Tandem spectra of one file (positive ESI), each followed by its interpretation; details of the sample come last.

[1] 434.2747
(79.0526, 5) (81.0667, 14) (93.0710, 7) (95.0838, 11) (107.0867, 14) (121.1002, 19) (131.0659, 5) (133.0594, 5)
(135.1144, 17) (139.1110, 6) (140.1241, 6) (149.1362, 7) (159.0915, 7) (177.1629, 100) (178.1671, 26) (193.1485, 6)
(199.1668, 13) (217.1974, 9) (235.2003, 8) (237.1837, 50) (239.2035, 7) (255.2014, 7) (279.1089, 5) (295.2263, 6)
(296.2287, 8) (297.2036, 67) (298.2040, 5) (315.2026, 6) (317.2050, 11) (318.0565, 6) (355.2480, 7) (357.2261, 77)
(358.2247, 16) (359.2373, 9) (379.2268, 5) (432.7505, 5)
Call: Composition C21H40NO8+; not identified further. A better scan would help confirm this. Estimated probability 0.94. Observed at 344 s.

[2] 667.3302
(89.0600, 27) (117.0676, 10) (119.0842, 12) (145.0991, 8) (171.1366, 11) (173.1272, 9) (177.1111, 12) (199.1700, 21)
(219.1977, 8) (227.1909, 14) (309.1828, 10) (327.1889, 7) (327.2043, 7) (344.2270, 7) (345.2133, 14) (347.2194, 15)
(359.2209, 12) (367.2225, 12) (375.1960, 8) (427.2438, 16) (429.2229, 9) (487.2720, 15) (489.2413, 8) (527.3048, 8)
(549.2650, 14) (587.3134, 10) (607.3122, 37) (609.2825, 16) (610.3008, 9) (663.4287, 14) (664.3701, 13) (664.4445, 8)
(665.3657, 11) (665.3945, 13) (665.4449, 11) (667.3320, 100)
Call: Fragments: 607.3122 C32H47O11+, 199.1700 C12H23O2+, 89.0600 C4H9O2+. Best ion formula, uncertain: C32H52NaO13+. Estimated probability 0.58. Observed at 344 s.

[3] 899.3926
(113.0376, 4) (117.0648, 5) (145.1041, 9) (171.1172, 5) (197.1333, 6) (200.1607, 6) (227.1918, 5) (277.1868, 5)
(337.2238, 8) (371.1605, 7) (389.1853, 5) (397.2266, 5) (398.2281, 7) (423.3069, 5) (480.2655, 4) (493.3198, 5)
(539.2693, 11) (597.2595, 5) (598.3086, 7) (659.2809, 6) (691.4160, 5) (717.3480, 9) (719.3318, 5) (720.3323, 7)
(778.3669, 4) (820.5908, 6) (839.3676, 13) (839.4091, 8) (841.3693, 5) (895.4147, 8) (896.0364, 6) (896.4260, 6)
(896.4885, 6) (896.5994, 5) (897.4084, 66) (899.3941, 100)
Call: Mass differences fit C2H4O2 to 839.3676. Small ions: 171.1172 C13H15+, 117.0648 C4H9N2O2+, 113.0376 C9H5+. Observed at 345 s.

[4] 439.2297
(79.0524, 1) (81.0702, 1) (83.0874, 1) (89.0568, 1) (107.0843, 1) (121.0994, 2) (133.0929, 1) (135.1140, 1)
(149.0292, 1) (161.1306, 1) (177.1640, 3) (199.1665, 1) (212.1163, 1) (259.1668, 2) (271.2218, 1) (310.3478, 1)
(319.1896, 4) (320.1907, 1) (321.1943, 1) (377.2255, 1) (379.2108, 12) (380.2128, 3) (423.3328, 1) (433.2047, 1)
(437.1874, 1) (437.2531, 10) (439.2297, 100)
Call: Mass differences fit C6H12O6 to 259.1668. Best ion formula, uncertain: C21H36NaO8+. A better scan would help confirm this. Estimated probability 0.82. Observed at 345 s.

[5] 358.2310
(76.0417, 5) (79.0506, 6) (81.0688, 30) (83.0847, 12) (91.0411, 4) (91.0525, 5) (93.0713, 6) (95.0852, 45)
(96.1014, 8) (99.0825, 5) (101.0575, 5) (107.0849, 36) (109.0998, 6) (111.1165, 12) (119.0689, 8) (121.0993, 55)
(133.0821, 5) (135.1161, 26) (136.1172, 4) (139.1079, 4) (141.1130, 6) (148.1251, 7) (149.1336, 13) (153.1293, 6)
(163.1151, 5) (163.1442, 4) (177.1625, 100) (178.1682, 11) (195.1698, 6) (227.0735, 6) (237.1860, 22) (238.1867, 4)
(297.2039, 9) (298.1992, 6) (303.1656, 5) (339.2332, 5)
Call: Small ions: 135.1161 C10H15+, 107.0849 C8H11+, 95.0852 C7H11+. Observed at 345 s.

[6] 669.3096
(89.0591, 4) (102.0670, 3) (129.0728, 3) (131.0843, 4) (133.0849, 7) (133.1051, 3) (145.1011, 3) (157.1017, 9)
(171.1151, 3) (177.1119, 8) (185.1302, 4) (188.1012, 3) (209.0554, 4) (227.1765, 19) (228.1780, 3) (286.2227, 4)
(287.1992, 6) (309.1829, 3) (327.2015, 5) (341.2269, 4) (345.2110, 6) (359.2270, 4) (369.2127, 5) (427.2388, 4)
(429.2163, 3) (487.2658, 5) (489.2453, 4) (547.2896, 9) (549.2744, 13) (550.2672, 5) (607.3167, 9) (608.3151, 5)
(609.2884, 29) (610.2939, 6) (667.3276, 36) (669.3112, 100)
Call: Mass differences fit C2H4O2 to 609.2884, C6H12O6 to 489.2453. Fragment formulas: 327.2015 C14H31O8+, 157.1017 C12H13+. Best ion formula, uncertain: C31H50NaO14+. Estimated probability 0.71. Observed at 346 s.

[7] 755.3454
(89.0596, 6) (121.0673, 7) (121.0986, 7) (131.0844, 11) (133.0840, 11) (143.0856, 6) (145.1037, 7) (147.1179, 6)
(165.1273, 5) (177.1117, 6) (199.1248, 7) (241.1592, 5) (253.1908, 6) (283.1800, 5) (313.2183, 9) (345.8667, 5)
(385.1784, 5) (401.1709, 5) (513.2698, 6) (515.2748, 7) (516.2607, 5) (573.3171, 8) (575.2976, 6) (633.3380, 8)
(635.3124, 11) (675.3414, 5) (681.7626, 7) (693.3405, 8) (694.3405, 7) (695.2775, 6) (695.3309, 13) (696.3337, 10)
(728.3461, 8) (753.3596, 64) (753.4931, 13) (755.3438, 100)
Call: Small ions: 143.0856 C11H11+, 131.0844 C10H11+, 89.0596 C4H9O2+. Observed at 346 s.

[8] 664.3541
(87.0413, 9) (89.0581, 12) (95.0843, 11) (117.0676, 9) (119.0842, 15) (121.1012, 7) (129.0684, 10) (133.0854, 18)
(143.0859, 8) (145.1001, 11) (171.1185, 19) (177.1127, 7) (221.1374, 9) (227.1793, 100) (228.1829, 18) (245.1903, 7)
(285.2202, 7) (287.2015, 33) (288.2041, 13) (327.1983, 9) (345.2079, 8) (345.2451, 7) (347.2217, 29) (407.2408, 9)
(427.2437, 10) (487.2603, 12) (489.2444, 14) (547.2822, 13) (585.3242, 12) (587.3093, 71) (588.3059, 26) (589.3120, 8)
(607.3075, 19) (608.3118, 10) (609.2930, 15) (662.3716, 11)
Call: Best ion formula, uncertain: C31H54NO14+. This ion alone may not settle the call. Observed at 347 s.

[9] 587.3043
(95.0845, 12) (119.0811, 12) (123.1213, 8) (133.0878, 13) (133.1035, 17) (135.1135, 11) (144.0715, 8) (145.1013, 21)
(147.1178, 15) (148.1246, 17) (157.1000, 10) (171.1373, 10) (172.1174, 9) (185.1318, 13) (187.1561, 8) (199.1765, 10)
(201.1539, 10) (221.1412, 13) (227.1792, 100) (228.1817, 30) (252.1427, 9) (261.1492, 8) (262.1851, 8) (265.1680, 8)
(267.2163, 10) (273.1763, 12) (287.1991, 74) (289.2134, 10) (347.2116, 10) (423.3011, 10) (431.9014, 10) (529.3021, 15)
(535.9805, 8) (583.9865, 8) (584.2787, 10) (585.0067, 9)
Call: Best ion formula, uncertain: C29H47O12+. A better scan would help confirm this. Estimated probability 0.79. Observed at 348 s.

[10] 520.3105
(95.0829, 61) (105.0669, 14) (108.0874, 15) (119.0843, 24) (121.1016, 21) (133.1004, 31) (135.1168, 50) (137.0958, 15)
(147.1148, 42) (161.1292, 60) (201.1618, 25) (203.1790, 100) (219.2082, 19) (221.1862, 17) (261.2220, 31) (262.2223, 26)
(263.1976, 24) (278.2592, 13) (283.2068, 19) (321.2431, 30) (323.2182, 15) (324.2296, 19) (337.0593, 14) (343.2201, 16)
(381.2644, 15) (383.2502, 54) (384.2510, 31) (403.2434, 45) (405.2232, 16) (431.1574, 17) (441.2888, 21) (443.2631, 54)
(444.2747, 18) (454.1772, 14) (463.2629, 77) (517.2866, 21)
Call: Composition C25H46NO10+; not identified further. A better scan would help confirm this. Observed at 350 s.

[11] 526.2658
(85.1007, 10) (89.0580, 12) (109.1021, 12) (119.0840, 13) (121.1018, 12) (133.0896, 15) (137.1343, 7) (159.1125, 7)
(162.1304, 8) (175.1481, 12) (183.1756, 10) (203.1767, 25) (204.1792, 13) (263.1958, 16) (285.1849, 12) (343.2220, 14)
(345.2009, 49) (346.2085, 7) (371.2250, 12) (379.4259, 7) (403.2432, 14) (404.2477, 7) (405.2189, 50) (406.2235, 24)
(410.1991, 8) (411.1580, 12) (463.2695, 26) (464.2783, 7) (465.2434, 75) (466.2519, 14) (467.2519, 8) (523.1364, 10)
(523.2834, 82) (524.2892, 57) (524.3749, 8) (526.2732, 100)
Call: Best ion formula, uncertain: C26H40NO10+. The call may need more than this one scan. Observed at 350 s.

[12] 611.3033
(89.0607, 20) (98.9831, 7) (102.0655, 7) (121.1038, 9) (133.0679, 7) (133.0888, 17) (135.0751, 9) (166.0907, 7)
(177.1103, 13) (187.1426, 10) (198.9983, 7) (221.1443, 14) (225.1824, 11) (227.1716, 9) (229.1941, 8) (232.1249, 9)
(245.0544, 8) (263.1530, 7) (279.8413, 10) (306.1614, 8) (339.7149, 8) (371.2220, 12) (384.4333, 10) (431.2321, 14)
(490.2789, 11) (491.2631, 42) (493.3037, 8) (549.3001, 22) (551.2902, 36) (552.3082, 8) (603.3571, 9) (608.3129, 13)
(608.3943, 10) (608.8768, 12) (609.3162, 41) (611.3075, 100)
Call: Small ions: 102.0655 C3H8N3O+. Observed at 351 s.

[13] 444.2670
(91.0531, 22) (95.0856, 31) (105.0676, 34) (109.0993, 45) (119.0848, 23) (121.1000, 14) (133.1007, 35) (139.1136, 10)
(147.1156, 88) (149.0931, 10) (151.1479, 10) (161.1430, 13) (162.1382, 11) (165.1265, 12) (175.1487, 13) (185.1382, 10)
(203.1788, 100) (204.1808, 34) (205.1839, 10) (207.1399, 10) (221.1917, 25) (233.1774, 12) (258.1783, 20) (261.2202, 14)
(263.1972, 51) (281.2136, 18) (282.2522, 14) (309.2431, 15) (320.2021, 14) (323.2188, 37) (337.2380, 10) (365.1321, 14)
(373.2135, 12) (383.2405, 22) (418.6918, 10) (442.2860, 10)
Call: Best ion formula, uncertain: C23H39O8+. The selected precursor is its M+1 isotope peak. Observed at 352 s.

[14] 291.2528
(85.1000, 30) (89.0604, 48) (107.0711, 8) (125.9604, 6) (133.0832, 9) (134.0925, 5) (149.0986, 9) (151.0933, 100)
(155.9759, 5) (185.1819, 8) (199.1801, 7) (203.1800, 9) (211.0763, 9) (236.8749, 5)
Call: Composition C16H35O4+; not identified further. A better scan would help confirm this. Much of the strong signal is not assigned to this ion. Observed at 353 s.

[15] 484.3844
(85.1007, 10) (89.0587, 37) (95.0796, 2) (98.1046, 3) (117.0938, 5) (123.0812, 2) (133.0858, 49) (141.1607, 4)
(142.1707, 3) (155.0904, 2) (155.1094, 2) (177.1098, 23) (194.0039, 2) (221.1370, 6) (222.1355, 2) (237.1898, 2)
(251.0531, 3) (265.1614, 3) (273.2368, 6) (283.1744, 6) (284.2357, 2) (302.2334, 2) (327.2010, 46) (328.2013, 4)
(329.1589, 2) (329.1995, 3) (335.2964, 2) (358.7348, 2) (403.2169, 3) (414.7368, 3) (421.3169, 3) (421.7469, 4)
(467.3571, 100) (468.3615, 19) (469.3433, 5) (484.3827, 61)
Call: Mass differences fit NH3 to 467.3571. Fragments: 467.3571 C24H51O8+, 327.2010 C14H31O8+, 89.0587 C4H9O2+, 85.1007 C6H13+. [M+NH4]+ of C24H50O8; a weak lead is CCCCCCCCCCOCCOCCOCCOCCOCCOCCOCCO or something close to it. Class: Organooxygen compounds. Estimated probability 0.57. Observed at 353 s.
Ranked candidates for C24H50O8 [M+NH4]+: CCCCCCCCCCOCCOCCOCCOCCOCCOCCOCCO, p=0.57; CC(C)CCCCCCCOCCOCCOCCOCCOCCOCCOCCO, p=0.06; other, p=0.37

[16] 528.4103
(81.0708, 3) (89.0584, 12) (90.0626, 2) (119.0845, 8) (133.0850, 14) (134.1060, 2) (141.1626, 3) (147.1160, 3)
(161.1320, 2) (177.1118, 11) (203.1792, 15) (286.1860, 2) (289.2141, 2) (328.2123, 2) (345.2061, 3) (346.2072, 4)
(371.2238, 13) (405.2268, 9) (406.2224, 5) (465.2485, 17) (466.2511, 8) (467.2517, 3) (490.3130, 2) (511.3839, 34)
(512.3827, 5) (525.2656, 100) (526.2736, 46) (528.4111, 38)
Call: Mass differences fit NH3 to 511.3839. Peaks explained: 511.3839 C26H55O9+, 203.1792 C15H23+. Ion C26H58NO9+, likely [M+NH4]+ of C26H54O9; structure open. Much of the strong signal is not assigned to this ion. Observed at 354 s.

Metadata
Species: Homo sapiens
MS platform: maXis impact HD
Method: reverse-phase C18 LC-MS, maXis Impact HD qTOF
Material: stool (fecal swab)
Extract: 90% ethanol-water
Data set: American Gut Phase 1 - Metabolomics
